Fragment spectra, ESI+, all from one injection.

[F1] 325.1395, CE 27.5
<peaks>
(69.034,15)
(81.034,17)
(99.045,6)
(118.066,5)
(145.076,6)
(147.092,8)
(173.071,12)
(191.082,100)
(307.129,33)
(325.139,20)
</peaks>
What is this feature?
[M+H]+ of C15H20N2O6, probably Quinoxalinedione + 2Methyl +, Cc1cc2[nH]c(=O)c(=O)n(CC(O)C(O)C(O)CO)c2cc1C. Likely class: Diazanaphthalenes.
Ranked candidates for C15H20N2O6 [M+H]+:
  Quinoxalinedione + 2Methyl +, Cc1cc2[nH]c(=O)c(=O)n(CC(O)C(O)C(O)CO)c2cc1C: 0.84
  other: 0.16
Peaks:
  69.034 = C4H5O+
  81.034 = C5H5O+
  99.045 = C5H7O2+
  118.066 = C8H8N+
  145.076 = C9H9N2+ (C6H12O6 lost)
  147.092 = C9H11N2+ (C6H10O6 lost)
  173.071 = C10H9N2O+ (C5H12O5 lost)
  191.082 = C10H11N2O2+ from *n1c(=O)c(=O)[nH]c2cc(C)c(C)cc21
  307.129 = C15H19N2O5+ (H2O lost)
  325.139 = C15H21N2O6+ (precursor)

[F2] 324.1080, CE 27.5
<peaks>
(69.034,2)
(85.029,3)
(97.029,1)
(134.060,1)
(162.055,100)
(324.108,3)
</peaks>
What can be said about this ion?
C15H18NO7+; most likely C15H17NO7 as [M+H]+. No structure assigned.
Peaks:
  162.055 = C9H8NO2+ (C6H10O5 lost)
  324.108 = C15H18NO7+ (precursor)

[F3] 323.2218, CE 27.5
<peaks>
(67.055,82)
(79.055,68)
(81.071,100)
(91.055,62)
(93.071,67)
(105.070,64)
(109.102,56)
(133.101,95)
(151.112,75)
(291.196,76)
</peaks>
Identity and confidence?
A weak lead: FA 18:4;O2 methyl ester, C19H30O4, [M+H]+.
Peaks:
  67.055 = C5H7+
  79.055 = C6H7+
  81.071 = C6H9+
  91.055 = C7H7+
  93.071 = C7H9+
  105.070 = C8H9+
  109.102 = C8H13+
  133.101 = C10H13+ (C9H18O4 lost)
  151.112 = C10H15O+ (C9H16O3 lost)
  291.196 = C18H27O3+ (CH4O lost)

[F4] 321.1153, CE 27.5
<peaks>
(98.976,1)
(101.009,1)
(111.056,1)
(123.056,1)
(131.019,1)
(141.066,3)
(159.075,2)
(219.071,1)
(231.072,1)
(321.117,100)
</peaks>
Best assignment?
Fragments with one fitting formula: 141.066 C6H9N2O2+, 111.056 C5H7N2O+.

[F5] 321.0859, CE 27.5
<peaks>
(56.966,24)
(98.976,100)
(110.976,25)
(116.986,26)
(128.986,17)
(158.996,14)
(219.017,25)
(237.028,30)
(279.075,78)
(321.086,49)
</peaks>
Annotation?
Reads as calcium adduct ion (CaC11H21O8+).

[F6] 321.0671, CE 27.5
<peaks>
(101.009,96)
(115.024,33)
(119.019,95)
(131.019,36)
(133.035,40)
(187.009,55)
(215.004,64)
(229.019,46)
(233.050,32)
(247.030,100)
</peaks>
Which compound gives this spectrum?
Unknown.

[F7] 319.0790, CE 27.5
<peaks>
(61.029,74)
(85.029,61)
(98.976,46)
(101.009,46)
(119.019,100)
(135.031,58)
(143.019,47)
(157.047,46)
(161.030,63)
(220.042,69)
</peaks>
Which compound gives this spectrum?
Tentative composition C14H16NaO7+.

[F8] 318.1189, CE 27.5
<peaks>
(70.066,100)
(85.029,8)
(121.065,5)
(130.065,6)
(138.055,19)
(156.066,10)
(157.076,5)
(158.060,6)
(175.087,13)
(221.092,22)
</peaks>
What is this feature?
Mass differences fit C6H10O5 to 156.066, C6H12O6 to 138.055. Fragments with one fitting formula: 156.066 C7H10NO3+, 138.055 C7H8NO2+.

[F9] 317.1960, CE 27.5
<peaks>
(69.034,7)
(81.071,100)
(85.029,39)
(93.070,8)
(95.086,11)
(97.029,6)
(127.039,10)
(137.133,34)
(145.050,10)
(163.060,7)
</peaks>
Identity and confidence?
C16H29O6+; most likely C16H28O6 as [M+H]+. No structure assigned.
Peaks:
  69.034 = C4H5O+
  81.071 = C6H9+
  85.029 = C4H5O2+
  93.070 = C7H9+
  95.086 = C7H11+
  97.029 = C5H5O2+
  127.039 = C6H7O3+ (C10H22O3 lost)
  137.133 = C10H17+ (C6H12O6 lost)
  145.050 = C6H9O4+ (C10H20O2 lost)
  163.060 = C6H11O5+ (C10H18O lost)

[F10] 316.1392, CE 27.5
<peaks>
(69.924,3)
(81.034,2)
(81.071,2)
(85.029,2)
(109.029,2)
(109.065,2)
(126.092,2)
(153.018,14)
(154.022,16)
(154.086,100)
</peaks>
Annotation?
C14H22NO7+; most likely C14H21NO7 as [M+H]+. No structure assigned.
Peaks:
  153.018 = C7H5O4+ (C7H17NO3 lost)
  154.086 = C8H12NO2+ (C6H10O5 lost)

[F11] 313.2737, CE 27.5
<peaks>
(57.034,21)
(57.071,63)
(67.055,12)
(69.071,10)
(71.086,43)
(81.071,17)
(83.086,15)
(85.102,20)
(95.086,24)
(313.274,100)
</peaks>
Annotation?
Likely the lipid MG 16:0 (C19H38O4, [M+H-H2O]+).
Peaks:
  57.034 = C3H5O+
  57.071 = C4H9+
  67.055 = C5H7+
  69.071 = C5H9+
  71.086 = C5H11+
  81.071 = C6H9+
  83.086 = C6H11+
  85.102 = C6H13+
  95.086 = C7H11+
  313.274 = C19H37O3+ (precursor)

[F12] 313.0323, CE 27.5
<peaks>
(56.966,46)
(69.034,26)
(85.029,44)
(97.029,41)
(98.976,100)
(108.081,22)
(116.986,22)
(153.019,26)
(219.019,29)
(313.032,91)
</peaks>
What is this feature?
Fragments with one fitting formula: 108.081 C7H10N+, 97.029 C5H5O2+, 85.029 C4H5O2+.

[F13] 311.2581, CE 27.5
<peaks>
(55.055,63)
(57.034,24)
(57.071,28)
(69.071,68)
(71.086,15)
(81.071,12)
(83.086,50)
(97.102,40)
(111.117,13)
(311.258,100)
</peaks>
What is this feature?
A weak lead: MG 16:1, C19H36O4, [M+H-H2O]+.
Peaks:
  55.055 = C4H7+
  57.034 = C3H5O+
  57.071 = C4H9+
  69.071 = C5H9+
  71.086 = C5H11+
  81.071 = C6H9+
  83.086 = C6H11+
  97.102 = C7H13+
  111.117 = C8H15+
  311.258 = C19H35O3+ (precursor)

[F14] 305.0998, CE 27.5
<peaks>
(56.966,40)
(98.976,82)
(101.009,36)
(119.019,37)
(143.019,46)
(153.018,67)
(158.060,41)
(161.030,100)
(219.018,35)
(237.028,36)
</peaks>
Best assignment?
No confident match or formula.

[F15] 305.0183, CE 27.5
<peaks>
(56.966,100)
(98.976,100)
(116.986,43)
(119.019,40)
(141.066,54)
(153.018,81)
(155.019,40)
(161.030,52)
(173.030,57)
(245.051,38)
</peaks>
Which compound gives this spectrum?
Fragments with one fitting formula: 141.066 C6H9N2O2+.

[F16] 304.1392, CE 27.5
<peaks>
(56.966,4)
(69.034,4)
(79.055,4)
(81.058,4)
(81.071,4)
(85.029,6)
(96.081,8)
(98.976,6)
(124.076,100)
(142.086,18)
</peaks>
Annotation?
C13H22NO7+; most likely C13H21NO7 as [M+H]+. No structure assigned.
Peaks:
  79.055 = C6H7+
  81.071 = C6H9+
  85.029 = C4H5O2+
  96.081 = C6H10N+
  124.076 = C7H10NO+ (C6H12O6 lost)
  142.086 = C7H12NO2+ (C6H10O5 lost)

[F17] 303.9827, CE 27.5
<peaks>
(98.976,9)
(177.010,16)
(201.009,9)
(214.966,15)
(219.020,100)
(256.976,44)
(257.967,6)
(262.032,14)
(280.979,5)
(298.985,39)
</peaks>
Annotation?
Likely metal adduct ion.

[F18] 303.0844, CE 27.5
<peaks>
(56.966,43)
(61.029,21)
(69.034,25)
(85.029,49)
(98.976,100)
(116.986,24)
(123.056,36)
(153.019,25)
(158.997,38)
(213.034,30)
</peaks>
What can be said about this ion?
Fragments with one fitting formula: 123.056 C6H7N2O+.

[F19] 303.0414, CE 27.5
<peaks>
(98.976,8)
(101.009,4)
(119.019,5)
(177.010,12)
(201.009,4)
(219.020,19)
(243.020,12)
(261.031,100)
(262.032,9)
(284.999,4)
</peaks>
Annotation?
Mass differences fit C2H2O to 261.031, C2H4O2 to 243.020.

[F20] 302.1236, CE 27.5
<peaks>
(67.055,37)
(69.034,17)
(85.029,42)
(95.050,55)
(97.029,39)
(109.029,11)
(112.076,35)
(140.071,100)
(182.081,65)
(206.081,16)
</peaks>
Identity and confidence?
C13H20NO7+; most likely C13H19NO7 as [M+H]+. No structure assigned.
Ranked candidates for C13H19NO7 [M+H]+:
  CCC1=C(C)C(=O)N(C2OC(CO)C(O)C(O)C2O)C1=O: 0.39
  other: 0.61
Peaks:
  67.055 = C5H7+
  69.034 = C4H5O+
  85.029 = C4H5O2+
  95.050 = C6H7O+
  97.029 = C5H5O2+
  109.029 = C6H5O2+ (C7H15NO5 lost)
  112.076 = C6H10NO+ (C7H10O6 lost)
  140.071 = C7H10NO2+ (C6H10O5 lost)
  182.081 = C9H12NO3+ (C4H8O4 lost)
  206.081 = C11H12NO3+ (C2H8O4 lost)

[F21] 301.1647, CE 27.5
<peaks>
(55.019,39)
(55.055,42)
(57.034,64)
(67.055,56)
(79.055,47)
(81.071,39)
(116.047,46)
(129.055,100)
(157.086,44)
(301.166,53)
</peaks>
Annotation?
C15H25O6+; most likely C15H24O6 as [M+H]+. No structure assigned.
Ranked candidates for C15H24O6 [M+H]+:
  bis(oxiran-2-ylmethyl) nonanedioate, O=C(CCCCCCCC(=O)OCC1CO1)OCC1CO1: 0.49
  2-[[2,3-bis(oxiran-2-ylmethoxy)cyclohexyl]oxymethyl]oxirane, C1CC(OCC2CO2)C(OCC2CO2)C(OCC2CO2)C1: 0.05
  other: 0.46
Peaks:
  55.019 = C3H3O+
  55.055 = C4H7+
  57.034 = C3H5O+
  67.055 = C5H7+
  79.055 = C6H7+
  81.071 = C6H9+
  129.055 = C6H9O3+ (C9H16O3 lost)
  157.086 = C8H13O3+ (C7H12O3 lost)
  301.166 = C15H25O6+ (precursor)

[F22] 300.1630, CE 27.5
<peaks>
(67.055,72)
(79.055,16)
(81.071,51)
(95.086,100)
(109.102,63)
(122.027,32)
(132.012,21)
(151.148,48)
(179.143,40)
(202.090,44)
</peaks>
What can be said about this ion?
C15H26NO3S+; most likely C15H25NO3S as [M+H]+. No structure assigned.
Peaks:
  67.055 = C5H7+
  79.055 = C6H7+
  81.071 = C6H9+
  95.086 = C7H11+
  109.102 = C8H13+ (C7H13NO3S lost)
  122.027 = C3H8NO2S+ (C12H18O lost)
  132.012 = C4H6NO2S+ (C11H20O lost)
  151.148 = C11H19+ (C4H7NO3S lost)
  179.143 = C12H19O+ (C3H7NO2S lost)
  202.090 = C9H16NO2S+ (C6H10O lost)

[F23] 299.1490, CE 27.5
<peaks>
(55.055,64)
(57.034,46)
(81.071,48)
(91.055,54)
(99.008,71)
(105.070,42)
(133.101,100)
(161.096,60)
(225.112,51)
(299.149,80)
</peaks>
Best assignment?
C15H23O6+; most likely C15H22O6 as [M+H]+. No structure assigned.
Peaks:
  55.055 = C4H7+
  57.034 = C3H5O+
  81.071 = C6H9+
  91.055 = C7H7+
  99.008 = C4H3O3+
  105.070 = C8H9+ (C7H14O6 lost)
  133.101 = C10H13+ (C5H10O6 lost)
  161.096 = C11H13O+ (C4H10O5 lost)
  225.112 = C12H17O4+ (C3H6O2 lost)
  299.149 = C15H23O6+ (precursor)

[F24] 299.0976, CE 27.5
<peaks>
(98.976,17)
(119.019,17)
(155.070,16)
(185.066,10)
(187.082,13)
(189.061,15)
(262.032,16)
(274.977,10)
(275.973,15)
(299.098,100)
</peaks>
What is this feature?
No confident match or formula.

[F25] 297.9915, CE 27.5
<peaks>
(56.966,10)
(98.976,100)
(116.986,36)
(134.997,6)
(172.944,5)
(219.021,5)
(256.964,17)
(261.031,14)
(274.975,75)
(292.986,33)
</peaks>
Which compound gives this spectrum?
Likely inorganic or metal-containing ion.

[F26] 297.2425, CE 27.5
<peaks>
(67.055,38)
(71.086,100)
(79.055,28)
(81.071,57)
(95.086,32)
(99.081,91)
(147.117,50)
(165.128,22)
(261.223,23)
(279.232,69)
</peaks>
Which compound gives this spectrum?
A weak lead: FA 18:2;O, C18H32O3, [M+H]+.
Peaks:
  67.055 = C5H7+
  71.086 = C5H11+
  79.055 = C6H7+
  81.071 = C6H9+
  95.086 = C7H11+
  99.081 = C6H11O+ (C12H22O2 lost)
  147.117 = C11H15+ (C7H18O3 lost)
  165.128 = C11H17O+ (C7H16O2 lost)
  261.223 = C18H29O+ (2 H2O lost)
  279.232 = C18H31O2+ (H2O lost)

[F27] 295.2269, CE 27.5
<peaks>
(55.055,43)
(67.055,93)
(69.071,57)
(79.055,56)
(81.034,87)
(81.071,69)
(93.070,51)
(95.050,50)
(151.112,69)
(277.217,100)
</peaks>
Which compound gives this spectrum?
A weak lead: FA 18:3;O, C18H30O3, [M+H]+.
Peaks:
  55.055 = C4H7+
  67.055 = C5H7+
  69.071 = C5H9+
  79.055 = C6H7+
  81.034 = C5H5O+
  81.071 = C6H9+
  93.070 = C7H9+
  95.050 = C6H7O+
  151.112 = C10H15O+ (C8H16O2 lost)
  277.217 = C18H29O2+ (H2O lost)

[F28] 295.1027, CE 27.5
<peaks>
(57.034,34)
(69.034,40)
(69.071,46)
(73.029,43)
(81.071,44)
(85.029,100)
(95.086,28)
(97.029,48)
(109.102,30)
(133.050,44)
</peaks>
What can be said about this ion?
Mass differences fit C6H10O5 to 133.050. Fragments with one fitting formula: 133.050 C5H9O4+, 97.029 C5H5O2+, 95.086 C7H11+.

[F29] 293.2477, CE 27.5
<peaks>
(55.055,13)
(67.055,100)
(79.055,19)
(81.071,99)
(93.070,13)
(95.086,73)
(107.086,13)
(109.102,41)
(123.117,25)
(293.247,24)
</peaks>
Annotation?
A weak lead: FA 18:3 methyl ester, C19H32O2, [M+H]+.
Peaks:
  55.055 = C4H7+
  67.055 = C5H7+
  79.055 = C6H7+
  81.071 = C6H9+
  93.070 = C7H9+
  95.086 = C7H11+ (C12H22O2 lost)
  107.086 = C8H11+ (C11H22O2 lost)
  109.102 = C8H13+ (C11H20O2 lost)
  123.117 = C9H15+ (C10H18O2 lost)
  293.247 = C19H33O2+ (precursor)

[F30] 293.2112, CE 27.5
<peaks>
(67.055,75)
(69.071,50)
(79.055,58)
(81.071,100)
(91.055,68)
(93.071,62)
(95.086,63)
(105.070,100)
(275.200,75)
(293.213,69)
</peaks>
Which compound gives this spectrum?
C18H29O3+; most likely C18H28O3 as [M+H]+. No structure assigned. Likely class: Fatty Acyls.
Peaks:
  67.055 = C5H7+
  69.071 = C5H9+
  79.055 = C6H7+
  81.071 = C6H9+
  91.055 = C7H7+
  93.071 = C7H9+
  95.086 = C7H11+ (C11H18O3 lost)
  105.070 = C8H9+ (C10H20O3 lost)
  275.200 = C18H27O2+ (H2O lost)
  293.213 = C18H29O3+ (precursor)

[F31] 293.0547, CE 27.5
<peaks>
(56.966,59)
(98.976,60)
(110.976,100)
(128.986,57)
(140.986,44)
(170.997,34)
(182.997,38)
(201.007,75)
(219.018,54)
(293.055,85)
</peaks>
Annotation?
Unassigned.

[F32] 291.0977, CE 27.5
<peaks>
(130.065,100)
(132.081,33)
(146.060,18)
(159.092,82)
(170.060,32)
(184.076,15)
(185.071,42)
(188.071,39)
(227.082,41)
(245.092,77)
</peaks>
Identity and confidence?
[M+H]+ of C14H14N2O5; best candidate, uncertain: Malonyltryptophan, O=C(O)CC(=O)NC(Cc1c[nH]c2ccccc12)C(=O)O. Likely class: Carboxylic acids and derivatives.
Ranked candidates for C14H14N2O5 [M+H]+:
  Malonyltryptophan, O=C(O)CC(=O)NC(Cc1c[nH]c2ccccc12)C(=O)O: 0.68
  other: 0.32
Peaks:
  130.065 = C9H8N+ (C5H7NO5 lost)
  132.081 = C9H10N+ (C5H5NO5 lost)
  146.060 = C9H8NO+ (C5H7NO4 lost)
  159.092 = C10H11N2+ (C4H4O5 lost)
  170.060 = C11H8NO+ (C3H7NO4 lost)
  184.076 = C12H10NO+ (C2H5NO4 lost)
  185.071 = C11H9N2O+ (C3H6O4 lost)
  188.071 = C11H10NO2+ (C3H5NO3 lost)
  227.082 = C13H11N2O2+ (CH2O2 + H2O lost)
  245.092 = C13H13N2O3+ (CH2O2 lost)

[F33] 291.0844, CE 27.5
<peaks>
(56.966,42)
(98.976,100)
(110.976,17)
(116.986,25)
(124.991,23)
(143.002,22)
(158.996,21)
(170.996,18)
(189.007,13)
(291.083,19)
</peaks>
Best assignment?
Reads as calcium adduct ion (CaC7H20N2O6Na+).

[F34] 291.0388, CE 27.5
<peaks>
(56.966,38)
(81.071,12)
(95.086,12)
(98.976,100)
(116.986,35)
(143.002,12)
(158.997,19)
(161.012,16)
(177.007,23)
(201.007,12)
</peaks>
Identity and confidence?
Reads as calcium adduct ion (CaC9H15O8+).

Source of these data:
Source given for the study: Toxicodendron succedaneum
Instrument: Q Exactive
Data set: Reference metabolome of Toxicodendron succedaneum, several tissues, redundant spectra removed
